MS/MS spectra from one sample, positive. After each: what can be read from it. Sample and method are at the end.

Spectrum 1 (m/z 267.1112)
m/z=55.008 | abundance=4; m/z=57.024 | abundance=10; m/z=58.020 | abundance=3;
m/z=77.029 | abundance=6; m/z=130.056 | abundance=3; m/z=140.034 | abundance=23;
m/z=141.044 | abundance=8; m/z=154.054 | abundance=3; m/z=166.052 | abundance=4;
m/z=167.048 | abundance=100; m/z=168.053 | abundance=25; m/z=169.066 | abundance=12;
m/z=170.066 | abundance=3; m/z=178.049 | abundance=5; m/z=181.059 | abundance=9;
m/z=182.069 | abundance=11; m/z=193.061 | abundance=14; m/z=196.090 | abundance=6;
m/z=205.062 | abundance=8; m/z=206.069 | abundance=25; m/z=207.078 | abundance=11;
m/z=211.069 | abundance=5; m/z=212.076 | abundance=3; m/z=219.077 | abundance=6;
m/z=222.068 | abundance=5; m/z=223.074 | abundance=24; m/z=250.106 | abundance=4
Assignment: Best ion formula, uncertain: C16H15N2O2+. Eluted at 69 s.
Annotated peaks: m/z 141.044 C9H5N2+ | m/z 167.048 C12H7O+ | m/z 169.066 C12H9O+ (C4H6N2O lost) | m/z 207.078 C15H11O+ (CH4N2O lost) | m/z 223.074 C15H11O2+ (CH4N2 lost)

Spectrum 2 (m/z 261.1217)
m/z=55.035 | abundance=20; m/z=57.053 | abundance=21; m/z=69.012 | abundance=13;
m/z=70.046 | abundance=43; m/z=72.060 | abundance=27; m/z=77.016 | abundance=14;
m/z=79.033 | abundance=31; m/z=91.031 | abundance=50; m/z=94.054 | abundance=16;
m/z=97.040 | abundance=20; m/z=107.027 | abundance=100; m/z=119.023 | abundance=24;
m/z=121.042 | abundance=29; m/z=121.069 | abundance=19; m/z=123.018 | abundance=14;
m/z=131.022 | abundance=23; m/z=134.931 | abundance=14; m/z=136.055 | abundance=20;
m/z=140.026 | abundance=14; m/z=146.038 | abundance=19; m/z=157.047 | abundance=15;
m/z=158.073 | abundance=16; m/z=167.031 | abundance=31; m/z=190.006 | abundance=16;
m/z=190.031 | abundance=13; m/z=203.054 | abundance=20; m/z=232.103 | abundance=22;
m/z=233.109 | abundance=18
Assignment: Composition C14H17N2O3+; not identified further. A better scan would help confirm this. Much of the strong signal is not assigned to this ion. Eluted at 60 s.

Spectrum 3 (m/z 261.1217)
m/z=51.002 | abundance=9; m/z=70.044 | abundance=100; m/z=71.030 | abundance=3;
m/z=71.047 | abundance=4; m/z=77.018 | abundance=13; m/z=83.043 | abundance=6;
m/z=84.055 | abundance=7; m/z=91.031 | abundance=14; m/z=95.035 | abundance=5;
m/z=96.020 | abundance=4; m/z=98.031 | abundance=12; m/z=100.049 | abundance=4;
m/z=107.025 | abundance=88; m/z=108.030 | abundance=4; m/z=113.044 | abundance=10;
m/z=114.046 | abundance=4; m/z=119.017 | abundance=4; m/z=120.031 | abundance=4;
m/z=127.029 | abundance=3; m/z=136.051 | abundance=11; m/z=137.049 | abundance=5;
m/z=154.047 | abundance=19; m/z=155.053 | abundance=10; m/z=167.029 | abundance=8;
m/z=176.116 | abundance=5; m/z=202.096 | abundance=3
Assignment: Composition C14H17N2O3+; not identified further. A better scan would help confirm this. Much of the strong signal is not assigned to this ion. Eluted at 58 s.

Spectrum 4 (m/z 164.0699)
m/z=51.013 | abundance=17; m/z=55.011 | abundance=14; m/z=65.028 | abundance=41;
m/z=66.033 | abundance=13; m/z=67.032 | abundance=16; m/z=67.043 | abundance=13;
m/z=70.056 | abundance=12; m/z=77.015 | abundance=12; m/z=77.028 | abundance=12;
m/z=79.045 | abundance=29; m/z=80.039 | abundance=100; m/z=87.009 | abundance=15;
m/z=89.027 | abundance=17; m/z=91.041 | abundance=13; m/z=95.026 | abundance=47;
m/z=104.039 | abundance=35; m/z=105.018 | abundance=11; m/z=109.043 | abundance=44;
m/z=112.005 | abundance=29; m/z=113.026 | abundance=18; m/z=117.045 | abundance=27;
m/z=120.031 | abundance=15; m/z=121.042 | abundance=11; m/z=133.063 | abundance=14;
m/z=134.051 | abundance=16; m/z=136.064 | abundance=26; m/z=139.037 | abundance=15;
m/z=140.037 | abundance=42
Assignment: Composition C9H10NO2+; not identified further. A better scan would help confirm this. Much of the strong signal is not assigned to this ion. Eluted at 68 s.

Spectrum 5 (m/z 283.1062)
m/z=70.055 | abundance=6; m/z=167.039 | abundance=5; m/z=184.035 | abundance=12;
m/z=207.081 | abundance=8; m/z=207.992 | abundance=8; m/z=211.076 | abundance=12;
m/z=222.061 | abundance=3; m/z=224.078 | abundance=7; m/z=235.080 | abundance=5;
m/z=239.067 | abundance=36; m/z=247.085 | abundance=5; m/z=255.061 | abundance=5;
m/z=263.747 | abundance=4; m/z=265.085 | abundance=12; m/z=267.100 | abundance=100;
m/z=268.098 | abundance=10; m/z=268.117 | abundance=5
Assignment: Composition C16H15N2O3+; not identified further. A better scan would help confirm this. Eluted at 65 s.

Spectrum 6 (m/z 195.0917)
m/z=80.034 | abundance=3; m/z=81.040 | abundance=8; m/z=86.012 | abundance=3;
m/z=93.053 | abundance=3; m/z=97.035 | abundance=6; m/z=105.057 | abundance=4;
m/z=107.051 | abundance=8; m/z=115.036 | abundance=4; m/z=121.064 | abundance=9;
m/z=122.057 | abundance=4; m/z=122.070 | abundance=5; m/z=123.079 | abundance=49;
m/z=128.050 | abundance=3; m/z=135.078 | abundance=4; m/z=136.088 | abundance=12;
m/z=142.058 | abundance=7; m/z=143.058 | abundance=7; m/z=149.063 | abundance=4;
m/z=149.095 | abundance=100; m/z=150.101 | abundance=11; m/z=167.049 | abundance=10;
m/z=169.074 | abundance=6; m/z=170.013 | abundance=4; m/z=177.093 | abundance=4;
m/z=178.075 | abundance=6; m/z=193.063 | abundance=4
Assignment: Composition C13H11N2+; not identified further. A better scan would help confirm this. Much of the strong signal is not assigned to this ion. Eluted at 68 s.

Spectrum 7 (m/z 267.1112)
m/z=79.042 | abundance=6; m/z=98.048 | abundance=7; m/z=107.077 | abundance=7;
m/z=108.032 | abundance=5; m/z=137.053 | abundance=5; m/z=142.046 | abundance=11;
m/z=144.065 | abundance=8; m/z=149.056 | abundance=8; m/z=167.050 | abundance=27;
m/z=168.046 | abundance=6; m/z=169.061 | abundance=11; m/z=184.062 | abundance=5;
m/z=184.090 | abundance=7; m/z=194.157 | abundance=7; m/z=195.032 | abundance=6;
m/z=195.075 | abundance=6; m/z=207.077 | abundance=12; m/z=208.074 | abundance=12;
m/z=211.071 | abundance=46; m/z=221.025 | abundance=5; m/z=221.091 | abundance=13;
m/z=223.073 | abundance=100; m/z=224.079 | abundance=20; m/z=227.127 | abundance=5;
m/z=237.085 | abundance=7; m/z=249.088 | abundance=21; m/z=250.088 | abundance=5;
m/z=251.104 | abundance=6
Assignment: Likely formula C16H14N2O2 ([M+H]+, ion C16H15N2O2+). A better scan would help confirm this. Eluted at 74 s.
Annotated peaks: m/z 167.050 C12H7O+ | m/z 208.074 C14H10NO+ (C2H5NO lost) | m/z 223.073 C15H11O2+ (CH4N2 lost)

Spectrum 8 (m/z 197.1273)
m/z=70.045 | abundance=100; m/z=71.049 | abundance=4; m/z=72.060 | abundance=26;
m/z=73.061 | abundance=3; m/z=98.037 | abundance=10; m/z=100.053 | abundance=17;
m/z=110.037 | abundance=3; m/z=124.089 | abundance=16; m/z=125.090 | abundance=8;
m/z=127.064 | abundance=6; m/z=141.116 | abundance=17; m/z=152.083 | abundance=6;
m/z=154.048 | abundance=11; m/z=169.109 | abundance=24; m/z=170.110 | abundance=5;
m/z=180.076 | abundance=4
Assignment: Composition C10H17N2O2+; not identified further. A better scan would help confirm this. Much of the strong signal is not assigned to this ion. Eluted at 59 s.

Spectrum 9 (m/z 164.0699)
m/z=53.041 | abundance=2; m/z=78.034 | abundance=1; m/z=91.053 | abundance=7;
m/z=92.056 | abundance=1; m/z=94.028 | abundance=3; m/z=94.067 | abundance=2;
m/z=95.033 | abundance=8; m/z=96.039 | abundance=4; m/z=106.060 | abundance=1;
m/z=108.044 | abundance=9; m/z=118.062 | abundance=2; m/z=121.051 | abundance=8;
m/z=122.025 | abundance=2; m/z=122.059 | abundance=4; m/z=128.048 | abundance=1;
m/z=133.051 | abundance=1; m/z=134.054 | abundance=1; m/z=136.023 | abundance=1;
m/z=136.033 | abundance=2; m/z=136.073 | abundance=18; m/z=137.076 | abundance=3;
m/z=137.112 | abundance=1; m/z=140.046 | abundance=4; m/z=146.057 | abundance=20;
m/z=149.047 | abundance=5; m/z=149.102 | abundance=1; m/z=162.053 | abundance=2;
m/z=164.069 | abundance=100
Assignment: Likely formula C9H9NO2 ([M+H]+, ion C9H10NO2+). Eluted at 67 s.

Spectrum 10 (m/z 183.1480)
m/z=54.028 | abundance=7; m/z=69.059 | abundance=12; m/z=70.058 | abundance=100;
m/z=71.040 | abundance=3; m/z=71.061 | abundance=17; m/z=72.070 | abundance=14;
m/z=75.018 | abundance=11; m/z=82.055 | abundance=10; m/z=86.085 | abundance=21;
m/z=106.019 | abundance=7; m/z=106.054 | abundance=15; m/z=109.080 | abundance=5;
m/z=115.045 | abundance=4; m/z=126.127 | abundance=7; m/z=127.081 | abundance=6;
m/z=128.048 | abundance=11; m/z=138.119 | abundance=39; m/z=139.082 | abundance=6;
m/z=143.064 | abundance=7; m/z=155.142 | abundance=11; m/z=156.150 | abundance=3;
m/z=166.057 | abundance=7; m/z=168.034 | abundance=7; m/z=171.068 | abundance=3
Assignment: Composition C10H19N2O+; not identified further. A better scan would help confirm this. Much of the strong signal is not assigned to this ion. Eluted at 71 s.

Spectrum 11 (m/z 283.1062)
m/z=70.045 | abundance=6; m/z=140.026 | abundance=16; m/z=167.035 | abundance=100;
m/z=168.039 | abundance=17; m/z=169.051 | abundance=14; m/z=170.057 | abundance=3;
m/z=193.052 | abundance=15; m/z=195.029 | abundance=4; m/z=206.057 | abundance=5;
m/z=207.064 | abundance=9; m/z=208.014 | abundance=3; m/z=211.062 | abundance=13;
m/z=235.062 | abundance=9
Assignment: Likely formula C16H14N2O3 ([M+H]+, ion C16H15N2O3+). Likely class: Harmala alkaloids. A better scan would help confirm this. Eluted at 59 s.

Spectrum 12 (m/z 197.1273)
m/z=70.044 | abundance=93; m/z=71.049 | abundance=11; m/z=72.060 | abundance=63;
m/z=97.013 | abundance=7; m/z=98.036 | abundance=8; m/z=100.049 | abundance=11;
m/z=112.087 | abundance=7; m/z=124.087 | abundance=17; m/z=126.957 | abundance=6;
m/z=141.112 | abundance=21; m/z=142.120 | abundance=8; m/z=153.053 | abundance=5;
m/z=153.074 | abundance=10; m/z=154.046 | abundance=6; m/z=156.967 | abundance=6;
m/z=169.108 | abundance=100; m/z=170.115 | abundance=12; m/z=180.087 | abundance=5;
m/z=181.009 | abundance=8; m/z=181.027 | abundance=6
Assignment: Composition C10H17N2O2+; not identified further. Eluted at 59 s.

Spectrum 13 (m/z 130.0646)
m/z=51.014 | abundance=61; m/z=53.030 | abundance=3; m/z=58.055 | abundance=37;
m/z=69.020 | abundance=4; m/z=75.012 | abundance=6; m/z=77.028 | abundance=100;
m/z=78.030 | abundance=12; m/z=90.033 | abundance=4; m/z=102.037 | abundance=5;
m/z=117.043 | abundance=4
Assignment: Composition C9H8N+; not identified further. A better scan would help confirm this. Much of the strong signal is not assigned to this ion. Eluted at 74 s.

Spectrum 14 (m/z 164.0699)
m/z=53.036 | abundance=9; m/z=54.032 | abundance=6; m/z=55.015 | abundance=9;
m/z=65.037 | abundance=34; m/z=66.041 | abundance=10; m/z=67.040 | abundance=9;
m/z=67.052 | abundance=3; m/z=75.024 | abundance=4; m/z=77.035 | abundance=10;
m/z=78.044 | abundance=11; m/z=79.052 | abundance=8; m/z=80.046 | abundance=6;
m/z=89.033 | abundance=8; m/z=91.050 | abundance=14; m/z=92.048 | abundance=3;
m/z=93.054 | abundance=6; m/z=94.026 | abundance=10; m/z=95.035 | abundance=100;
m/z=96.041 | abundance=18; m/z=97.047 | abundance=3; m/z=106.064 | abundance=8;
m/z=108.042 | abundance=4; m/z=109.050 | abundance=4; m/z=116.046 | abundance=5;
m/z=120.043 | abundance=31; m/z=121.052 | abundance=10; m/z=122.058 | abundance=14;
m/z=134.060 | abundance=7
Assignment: Likely formula C9H9NO2 ([M+H]+, ion C9H10NO2+). Eluted at 67 s.
Annotated peaks: m/z 54.032 C3H4N+ | m/z 65.037 C5H5+ (C4H5NO2 lost) | m/z 106.064 C7H8N+ (C2H2O2 lost) | m/z 120.043 C7H6NO+ (C2H4O lost) | m/z 134.060 C8H8NO+ (CH2O lost)

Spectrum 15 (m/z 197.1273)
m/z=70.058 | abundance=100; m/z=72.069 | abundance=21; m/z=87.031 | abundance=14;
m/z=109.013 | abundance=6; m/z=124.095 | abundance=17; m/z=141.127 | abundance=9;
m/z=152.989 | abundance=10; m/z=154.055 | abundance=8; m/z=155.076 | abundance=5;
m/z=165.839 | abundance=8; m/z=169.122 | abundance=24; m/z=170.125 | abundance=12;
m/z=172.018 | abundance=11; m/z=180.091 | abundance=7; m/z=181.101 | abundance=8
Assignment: Composition C10H17N2O2+; not identified further. A better scan would help confirm this. Eluted at 61 s.

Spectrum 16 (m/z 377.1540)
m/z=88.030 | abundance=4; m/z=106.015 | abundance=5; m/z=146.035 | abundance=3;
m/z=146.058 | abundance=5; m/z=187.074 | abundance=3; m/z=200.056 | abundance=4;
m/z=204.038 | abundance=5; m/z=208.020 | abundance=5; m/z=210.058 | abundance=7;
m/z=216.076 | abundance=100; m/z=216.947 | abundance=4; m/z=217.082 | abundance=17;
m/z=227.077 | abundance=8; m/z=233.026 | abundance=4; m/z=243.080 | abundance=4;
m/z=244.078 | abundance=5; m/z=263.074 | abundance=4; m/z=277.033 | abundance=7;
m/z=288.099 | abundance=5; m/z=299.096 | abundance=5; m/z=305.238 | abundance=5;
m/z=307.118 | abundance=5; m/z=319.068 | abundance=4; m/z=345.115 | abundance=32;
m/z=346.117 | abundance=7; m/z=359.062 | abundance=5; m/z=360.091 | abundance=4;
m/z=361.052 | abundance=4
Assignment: Ranked ion formulas (unconfirmed): C15H25N2O9+ (score 0.15, explains 72%). Eluted at 69 s.

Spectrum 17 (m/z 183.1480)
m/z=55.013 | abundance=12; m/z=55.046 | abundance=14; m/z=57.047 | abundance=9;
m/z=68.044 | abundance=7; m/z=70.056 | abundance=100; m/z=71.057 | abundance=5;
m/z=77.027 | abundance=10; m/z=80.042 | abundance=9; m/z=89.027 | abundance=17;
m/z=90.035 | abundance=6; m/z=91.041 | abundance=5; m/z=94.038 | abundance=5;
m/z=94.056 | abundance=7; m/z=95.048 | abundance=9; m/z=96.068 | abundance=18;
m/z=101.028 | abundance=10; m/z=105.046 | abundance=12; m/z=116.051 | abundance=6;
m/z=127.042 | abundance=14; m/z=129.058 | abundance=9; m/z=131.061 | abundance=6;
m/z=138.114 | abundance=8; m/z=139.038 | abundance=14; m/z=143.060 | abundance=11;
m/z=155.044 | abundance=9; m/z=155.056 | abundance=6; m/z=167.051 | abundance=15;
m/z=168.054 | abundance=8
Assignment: Best ion formula, uncertain: C10H19N2O+. A better scan would help confirm this. Much of the strong signal is not assigned to this ion. Eluted at 73 s.

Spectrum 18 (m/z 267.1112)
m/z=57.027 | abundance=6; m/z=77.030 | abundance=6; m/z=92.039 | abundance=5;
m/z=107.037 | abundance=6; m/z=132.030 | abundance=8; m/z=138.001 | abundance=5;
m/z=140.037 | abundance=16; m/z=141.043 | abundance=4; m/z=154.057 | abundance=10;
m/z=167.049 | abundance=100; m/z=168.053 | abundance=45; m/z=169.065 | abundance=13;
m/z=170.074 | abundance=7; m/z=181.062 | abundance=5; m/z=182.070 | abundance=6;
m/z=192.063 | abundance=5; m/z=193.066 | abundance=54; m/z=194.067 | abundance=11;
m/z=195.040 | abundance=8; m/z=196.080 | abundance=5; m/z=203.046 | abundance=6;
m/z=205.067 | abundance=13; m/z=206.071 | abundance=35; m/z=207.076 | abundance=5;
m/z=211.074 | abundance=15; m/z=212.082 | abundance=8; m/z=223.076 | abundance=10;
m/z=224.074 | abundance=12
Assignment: Best ion formula, uncertain: C16H15N2O2+. Eluted at 72 s.
Annotated peaks: m/z 167.049 C12H7O+ | m/z 169.065 C12H9O+ (C4H6N2O lost) | m/z 193.066 C14H9O+ (C2H6N2O lost) | m/z 211.074 C14H11O2+ (C2H4N2 lost) | m/z 223.076 C15H11O2+ (CH4N2 lost)

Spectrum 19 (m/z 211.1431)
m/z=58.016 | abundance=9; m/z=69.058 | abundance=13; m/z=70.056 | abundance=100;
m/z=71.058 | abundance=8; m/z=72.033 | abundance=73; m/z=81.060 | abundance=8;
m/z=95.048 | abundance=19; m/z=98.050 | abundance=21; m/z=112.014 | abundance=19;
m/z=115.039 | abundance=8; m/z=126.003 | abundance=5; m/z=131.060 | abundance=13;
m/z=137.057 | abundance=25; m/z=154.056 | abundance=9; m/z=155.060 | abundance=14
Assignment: Best ion formula, uncertain: C11H19N2O2+. Much of the strong signal is not assigned to this ion. Eluted at 74 s.

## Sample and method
Source: Antarctic bacteria
Instrument: Agilent QTOF
Preparation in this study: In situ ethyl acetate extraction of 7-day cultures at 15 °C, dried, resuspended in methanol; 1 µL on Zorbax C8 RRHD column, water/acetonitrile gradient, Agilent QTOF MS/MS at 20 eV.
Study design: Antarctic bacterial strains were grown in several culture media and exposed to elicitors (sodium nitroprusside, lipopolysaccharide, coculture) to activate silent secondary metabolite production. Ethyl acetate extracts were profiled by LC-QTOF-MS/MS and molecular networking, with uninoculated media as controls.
Sample: medium: IMA; treatment: untreated control
Dataset: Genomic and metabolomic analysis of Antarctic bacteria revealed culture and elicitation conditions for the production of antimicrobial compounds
Keywords: Metabolome, Antarctic, Bacteria
